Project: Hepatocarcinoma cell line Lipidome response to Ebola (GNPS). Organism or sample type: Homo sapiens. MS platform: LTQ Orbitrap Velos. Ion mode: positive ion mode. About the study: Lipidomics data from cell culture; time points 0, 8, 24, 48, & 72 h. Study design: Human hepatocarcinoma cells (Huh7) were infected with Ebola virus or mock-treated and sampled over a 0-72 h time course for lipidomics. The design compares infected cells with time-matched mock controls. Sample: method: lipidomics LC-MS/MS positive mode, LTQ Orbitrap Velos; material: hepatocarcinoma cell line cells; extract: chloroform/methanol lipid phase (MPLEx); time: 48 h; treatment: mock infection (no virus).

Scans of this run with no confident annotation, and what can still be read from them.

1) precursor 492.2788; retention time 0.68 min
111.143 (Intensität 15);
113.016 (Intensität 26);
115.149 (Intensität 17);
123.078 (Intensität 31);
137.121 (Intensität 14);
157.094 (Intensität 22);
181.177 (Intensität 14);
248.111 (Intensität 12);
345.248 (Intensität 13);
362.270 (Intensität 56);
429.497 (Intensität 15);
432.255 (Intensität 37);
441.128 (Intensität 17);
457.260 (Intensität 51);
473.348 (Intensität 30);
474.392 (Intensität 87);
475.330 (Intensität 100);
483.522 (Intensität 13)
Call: Small ions: 115.149 C8H19+.

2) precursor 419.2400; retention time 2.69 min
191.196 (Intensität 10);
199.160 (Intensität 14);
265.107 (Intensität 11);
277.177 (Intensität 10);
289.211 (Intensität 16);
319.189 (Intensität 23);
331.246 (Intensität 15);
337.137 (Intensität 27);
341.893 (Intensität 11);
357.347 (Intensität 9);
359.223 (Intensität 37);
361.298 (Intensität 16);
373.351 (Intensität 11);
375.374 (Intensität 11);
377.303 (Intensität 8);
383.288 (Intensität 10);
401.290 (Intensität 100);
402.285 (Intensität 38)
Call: Peaks explained: 359.223 C22H31O4+, 319.189 C17H28NaO4+, 277.177 C15H26NaO3+, 265.107 C14H17O5+. Best ion formula, uncertain: C22H36NaO6+. Some main peaks are unassigned, so the spectrum may be mixed.

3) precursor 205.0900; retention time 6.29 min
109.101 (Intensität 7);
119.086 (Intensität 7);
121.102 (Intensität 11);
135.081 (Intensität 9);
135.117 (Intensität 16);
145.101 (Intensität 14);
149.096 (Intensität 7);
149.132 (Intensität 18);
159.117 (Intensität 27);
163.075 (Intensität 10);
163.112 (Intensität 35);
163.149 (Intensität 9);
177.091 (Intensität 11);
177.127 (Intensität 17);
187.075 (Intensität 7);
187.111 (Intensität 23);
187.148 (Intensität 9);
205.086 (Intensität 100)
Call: Small ions: 145.101 C11H13+, 109.101 C8H13+.

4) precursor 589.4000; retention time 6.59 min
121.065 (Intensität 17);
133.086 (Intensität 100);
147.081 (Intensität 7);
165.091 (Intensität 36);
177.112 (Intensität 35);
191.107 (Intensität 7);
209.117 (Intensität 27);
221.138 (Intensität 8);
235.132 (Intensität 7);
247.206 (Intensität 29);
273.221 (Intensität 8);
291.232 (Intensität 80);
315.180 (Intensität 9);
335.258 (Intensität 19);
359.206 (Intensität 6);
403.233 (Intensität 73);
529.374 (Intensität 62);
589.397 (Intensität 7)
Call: Small ions: 165.091 C10H13O2+, 133.086 C6H13O3+, 121.065 C8H9O+. Commonly read as 133.086 (polyethylene glycol unit), though other structures fit.

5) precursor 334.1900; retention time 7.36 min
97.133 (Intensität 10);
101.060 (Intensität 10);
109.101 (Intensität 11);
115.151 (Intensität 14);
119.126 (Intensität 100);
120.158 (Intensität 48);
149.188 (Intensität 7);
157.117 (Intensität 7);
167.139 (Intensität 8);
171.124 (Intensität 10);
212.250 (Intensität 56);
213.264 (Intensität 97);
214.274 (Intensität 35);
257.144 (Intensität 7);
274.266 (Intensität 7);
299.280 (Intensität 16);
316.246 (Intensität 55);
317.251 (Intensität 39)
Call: Small ions: 171.124 C7H15N4O+, 109.101 C8H13+, 101.060 C5H9O2+.

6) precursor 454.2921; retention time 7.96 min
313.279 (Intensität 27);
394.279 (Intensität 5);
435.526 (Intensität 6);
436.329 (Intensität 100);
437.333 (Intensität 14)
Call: Best ion formula, uncertain: C21H45NO7P+. Some main peaks are unassigned, so the spectrum may be mixed.

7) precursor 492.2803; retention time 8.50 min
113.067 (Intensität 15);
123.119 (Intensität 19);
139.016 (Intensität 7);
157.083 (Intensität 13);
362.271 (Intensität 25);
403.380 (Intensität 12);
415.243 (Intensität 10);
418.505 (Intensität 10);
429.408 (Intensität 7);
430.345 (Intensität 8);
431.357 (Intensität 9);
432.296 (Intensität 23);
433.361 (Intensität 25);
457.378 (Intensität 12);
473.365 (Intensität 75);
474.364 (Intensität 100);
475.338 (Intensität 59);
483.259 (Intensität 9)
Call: Composition C23H42NO10+; not identified further. A better scan would help confirm this. Some main peaks are unassigned, so the spectrum may be mixed.

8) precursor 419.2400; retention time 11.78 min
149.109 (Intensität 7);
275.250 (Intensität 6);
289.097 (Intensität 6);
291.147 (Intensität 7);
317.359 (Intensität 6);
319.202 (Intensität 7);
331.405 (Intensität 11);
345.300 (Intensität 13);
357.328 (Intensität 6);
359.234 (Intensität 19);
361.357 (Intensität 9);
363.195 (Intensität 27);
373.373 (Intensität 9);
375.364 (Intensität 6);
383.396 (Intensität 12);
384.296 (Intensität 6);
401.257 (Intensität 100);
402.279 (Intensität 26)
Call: Best ion formula, uncertain: C22H36NaO6+. A better scan would help confirm this. Some main peaks are unassigned, so the spectrum may be mixed.

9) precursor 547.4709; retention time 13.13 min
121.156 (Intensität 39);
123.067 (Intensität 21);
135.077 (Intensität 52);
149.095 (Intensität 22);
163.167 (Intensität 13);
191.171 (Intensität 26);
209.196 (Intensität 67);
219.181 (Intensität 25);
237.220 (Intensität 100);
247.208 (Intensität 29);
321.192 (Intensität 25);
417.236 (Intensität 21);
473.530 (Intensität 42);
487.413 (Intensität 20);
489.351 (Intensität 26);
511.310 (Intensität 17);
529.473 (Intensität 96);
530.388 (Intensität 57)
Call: Best ion formula, uncertain: C35H63O4+. Some main peaks are unassigned, so the spectrum may be mixed.

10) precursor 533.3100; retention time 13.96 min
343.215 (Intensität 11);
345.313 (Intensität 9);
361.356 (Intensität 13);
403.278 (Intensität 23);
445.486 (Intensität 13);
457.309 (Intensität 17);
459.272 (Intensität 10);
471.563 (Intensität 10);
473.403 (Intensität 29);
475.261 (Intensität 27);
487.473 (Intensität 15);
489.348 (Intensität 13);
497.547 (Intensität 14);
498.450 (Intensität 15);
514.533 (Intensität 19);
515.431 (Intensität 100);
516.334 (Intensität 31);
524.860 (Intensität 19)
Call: Best ion formula, uncertain: C30H45O8+. Some main peaks are unassigned, so the spectrum may be mixed.

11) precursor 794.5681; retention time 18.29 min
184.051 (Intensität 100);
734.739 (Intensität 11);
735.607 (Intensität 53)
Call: Best ion formula, uncertain: C45H81NO8P+.

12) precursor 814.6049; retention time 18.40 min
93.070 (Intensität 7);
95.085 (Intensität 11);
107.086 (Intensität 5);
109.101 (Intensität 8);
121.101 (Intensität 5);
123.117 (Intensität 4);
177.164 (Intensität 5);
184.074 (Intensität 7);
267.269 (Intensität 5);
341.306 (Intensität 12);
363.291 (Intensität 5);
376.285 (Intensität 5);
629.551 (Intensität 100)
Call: Small ions: 109.101 C8H13+, 95.085 C7H11+, 93.070 C7H9+.

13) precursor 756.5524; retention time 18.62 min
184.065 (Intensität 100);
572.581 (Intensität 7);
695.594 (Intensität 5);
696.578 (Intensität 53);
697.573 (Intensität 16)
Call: Best ion formula, uncertain: C42H79NO8P+. A better scan would help confirm this. Estimated probability 0.79.

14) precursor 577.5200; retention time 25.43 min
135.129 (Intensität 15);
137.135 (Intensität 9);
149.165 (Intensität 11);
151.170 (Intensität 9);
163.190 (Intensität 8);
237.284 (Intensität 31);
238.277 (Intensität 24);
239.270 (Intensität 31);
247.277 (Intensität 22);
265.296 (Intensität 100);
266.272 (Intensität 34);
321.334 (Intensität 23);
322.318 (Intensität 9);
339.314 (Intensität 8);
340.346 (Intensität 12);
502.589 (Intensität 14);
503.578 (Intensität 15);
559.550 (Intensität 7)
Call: Best ion formula, uncertain: C37H69O4+. A better scan would help confirm this. Some main peaks are unassigned, so the spectrum may be mixed.

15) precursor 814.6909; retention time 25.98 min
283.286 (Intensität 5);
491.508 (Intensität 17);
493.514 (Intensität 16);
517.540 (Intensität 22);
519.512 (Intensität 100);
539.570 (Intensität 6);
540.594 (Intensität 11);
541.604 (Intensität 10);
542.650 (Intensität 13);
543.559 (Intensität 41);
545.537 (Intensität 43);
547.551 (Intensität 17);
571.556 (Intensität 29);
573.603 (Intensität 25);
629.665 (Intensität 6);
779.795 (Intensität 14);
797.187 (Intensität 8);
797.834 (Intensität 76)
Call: Best ion formula, uncertain: C51H92NO6+.

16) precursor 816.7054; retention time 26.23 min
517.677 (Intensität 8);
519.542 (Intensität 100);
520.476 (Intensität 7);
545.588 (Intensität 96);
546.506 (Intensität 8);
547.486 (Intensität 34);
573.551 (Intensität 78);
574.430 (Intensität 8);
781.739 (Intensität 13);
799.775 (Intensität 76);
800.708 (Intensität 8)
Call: Best ion formula, uncertain: C51H94NO6+.

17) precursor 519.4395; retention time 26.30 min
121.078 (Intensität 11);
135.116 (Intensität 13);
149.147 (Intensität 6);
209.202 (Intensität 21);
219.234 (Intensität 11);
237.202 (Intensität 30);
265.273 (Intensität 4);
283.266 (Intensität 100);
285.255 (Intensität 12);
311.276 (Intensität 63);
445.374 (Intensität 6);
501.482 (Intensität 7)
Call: Composition C33H59O4+; not identified further. A better scan would help confirm this. Some main peaks are unassigned, so the spectrum may be mixed.

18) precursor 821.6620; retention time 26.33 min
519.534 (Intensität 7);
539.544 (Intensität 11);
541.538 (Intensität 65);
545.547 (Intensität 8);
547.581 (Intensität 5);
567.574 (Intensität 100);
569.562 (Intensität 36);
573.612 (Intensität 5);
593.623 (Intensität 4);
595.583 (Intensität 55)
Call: Composition C51H90NaO6+; not identified further. A better scan would help confirm this.

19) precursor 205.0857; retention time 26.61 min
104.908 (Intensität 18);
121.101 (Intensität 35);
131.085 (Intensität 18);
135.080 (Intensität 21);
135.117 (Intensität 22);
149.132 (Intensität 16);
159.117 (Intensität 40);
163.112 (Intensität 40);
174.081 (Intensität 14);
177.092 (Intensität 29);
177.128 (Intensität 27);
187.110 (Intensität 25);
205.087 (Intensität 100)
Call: Best ion formula, uncertain: C12H13O3+. This spectrum alone may not be enough to confirm it.

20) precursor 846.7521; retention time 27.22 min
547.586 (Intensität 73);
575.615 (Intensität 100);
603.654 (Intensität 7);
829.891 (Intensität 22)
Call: Composition C53H100NO6+; not identified further. A better scan would help confirm this.

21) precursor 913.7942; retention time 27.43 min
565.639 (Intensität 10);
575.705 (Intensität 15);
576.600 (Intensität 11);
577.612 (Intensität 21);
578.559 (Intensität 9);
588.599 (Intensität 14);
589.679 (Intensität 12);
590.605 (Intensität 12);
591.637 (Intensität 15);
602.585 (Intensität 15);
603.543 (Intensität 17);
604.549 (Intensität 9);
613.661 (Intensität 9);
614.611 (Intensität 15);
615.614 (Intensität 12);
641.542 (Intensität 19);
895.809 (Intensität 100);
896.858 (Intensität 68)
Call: Best ion formula, uncertain: C57H105N2O6+. Another ion of the same compound would help confirm this.

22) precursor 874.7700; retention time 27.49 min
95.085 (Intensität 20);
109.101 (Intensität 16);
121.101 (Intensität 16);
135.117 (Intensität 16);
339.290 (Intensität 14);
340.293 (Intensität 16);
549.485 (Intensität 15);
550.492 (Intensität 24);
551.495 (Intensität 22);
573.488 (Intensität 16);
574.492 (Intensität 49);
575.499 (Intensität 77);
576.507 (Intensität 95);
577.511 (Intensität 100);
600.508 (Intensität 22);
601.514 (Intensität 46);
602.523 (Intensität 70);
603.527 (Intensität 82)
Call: Small ions: 121.101 C9H13+, 109.101 C8H13+, 95.085 C7H11+.

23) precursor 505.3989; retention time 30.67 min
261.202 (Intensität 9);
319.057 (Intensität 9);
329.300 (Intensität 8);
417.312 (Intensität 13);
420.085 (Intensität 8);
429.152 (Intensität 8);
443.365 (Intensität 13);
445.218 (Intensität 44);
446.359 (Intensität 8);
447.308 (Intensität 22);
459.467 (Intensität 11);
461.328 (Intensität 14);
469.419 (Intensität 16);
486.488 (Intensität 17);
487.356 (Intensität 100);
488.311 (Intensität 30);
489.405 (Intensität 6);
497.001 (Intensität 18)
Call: Best ion formula, uncertain: C30H53N2O4+. A better scan would help confirm this. Some main peaks are unassigned, so the spectrum may be mixed.
